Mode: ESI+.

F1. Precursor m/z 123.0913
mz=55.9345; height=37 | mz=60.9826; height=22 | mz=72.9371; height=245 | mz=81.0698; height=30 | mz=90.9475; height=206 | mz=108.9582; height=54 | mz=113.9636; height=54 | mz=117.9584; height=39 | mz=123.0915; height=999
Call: Ion formula C7H11N2+; adduct and structure open. This scan alone may not settle the call. RT = 960 s

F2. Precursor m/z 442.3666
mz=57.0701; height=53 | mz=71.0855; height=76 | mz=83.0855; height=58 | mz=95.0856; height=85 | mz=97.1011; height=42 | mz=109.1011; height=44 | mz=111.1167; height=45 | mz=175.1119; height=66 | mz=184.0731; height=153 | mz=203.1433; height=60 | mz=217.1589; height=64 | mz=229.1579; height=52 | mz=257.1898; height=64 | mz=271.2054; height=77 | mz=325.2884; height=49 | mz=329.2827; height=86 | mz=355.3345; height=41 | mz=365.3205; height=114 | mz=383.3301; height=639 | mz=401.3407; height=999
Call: Ion formula probably C29H48NO2+. RT = 980 s.
Peaks:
- 57.0701 C4H9+
- 71.0855 C5H11+
- 83.0855 C6H11+
- 95.0856 C7H11+
- 97.1011 C7H13+
- 109.1011 C8H13+
- 111.1167 C8H15+
- 175.1119 C12H15O+
- 203.1433 C14H19O+
- 217.1589 C15H21O+
- 229.1579 C16H21O+
- 257.1898 C18H25O+
- 271.2054 C19H27O+
- 325.2884 C24H37+
- 329.2827 C23H37O+
- 355.3345 C26H43+
- 365.3205 C27H41+
- 383.3301 C27H43O+
- 401.3407 C27H45O2+

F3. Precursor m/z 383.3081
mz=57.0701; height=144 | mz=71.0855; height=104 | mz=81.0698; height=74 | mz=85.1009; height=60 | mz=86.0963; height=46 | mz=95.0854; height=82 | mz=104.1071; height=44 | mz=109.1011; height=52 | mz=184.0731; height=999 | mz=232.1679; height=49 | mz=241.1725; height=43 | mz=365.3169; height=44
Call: Fragments with one fitting formula: 109.1011 C8H13+, 95.0854 C7H11+, 85.1009 C6H13+, 81.0698 C6H9+, 71.0855 C5H11+, 57.0701 C4H9+. RT = 949 s

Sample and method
Source: Homo sapiens
Run details: material: meconium; method: LC-MS/MS positive, data-dependent MS2 setting IE2
Data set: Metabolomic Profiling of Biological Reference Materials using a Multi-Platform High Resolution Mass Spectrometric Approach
Keywords: Metabolomics, Biofluid
